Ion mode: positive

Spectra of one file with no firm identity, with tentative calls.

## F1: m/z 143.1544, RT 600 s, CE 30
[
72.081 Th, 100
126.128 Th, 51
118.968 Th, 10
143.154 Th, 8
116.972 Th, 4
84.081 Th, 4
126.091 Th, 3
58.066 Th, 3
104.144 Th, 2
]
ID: Composition C8H19N2+; not identified further. A better scan would help confirm this.
Peaks: 72.081 C4H10N+ (C4H9N lost) | 84.081 C5H10N+ (C3H9N lost) | 126.128 C8H16N+ (NH3 lost) | 143.154 precursor

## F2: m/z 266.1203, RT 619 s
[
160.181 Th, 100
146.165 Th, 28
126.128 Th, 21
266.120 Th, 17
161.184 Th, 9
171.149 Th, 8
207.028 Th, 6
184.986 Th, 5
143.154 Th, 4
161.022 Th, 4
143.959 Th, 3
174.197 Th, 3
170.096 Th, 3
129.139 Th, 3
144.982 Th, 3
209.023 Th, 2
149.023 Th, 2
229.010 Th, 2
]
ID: Small ions: 126.128 C8H16N+. No formula scored well. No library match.

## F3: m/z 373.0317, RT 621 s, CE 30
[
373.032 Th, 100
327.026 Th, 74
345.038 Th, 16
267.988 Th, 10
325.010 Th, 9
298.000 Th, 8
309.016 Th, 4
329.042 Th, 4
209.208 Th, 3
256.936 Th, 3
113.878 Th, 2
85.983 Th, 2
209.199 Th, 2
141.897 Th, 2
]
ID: Losses from the precursor: CO to 345.038, CH2O2 to 327.026, C2H5NO2 to 298.000. Candidate ion formulas, none certain: C17H13N2O4S2+ (77% of fragment height). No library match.
